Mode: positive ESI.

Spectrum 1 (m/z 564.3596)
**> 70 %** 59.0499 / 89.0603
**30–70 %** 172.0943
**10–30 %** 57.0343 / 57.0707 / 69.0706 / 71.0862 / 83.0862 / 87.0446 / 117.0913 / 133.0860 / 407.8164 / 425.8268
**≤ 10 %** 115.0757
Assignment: Fragments with one fitting formula: 117.0913 C6H13O2+, 115.0757 C6H11O2+, 89.0603 C4H9O2+, 87.0446 C4H7O2+, 83.0862 C6H11+, 71.0862 C5H11+, 69.0706 C5H9+, 59.0499 C3H7O+, 57.0707 C4H9+, 57.0343 C3H5O+. Possible markers: 89.0603 (polyethylene glycol unit). Elutes at 4449 s.

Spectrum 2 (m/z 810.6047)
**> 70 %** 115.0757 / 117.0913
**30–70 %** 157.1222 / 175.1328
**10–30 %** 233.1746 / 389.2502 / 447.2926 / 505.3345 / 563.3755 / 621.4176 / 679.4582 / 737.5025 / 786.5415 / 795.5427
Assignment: Fragments with one fitting formula: 117.0913 C6H13O2+, 115.0757 C6H11O2+. Elutes at 4448 s.

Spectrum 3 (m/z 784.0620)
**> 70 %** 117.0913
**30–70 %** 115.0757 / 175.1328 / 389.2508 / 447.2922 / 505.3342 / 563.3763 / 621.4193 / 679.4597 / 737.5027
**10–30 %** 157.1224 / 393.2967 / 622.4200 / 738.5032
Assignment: Fragments with one fitting formula: 117.0913 C6H13O2+, 115.0757 C6H11O2+. Elutes at 4451 s.

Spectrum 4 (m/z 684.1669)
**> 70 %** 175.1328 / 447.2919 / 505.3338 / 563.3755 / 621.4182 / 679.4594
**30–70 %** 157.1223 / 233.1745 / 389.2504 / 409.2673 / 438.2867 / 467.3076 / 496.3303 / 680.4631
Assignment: Likely siloxane background ion. This scan alone may not settle the call. Elutes at 4459 s.

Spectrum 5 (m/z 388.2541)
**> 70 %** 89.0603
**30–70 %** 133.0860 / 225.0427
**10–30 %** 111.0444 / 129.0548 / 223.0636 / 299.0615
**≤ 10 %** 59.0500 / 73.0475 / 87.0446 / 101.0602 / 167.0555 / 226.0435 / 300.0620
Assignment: Fragments with one fitting formula: 111.0444 C6H7O2+, 101.0602 C5H9O2+, 89.0603 C4H9O2+, 87.0446 C4H7O2+, 59.0500 C3H7O+. Possible markers: 89.0603 (polyethylene glycol unit). Elutes at 4454 s.

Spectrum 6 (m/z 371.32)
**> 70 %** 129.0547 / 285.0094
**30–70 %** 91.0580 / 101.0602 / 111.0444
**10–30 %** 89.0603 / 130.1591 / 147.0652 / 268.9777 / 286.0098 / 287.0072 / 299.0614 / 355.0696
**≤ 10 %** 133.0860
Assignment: Likely siloxane background ion. Elutes at 4449 s.

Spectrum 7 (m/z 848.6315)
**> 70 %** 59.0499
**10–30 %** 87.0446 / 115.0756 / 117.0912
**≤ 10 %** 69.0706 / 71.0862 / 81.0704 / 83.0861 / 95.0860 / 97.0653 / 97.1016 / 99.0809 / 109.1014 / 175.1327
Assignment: Fragments with one fitting formula: 115.0756 C6H11O2+, 99.0809 C6H11O+, 95.0860 C7H11+, 87.0446 C4H7O2+, 81.0704 C6H9+, 71.0862 C5H11+, 69.0706 C5H9+, 59.0499 C3H7O+. Elutes at 4458 s.

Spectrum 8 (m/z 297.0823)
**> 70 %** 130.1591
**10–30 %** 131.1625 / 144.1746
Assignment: Unknown. Elutes at 4455 s.

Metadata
Organism: Theonella swinhoei
MS platform: Q Exactive
Preparation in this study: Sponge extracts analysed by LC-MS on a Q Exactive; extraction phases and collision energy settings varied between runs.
Study: Theonella swinhoei (white chemotype)
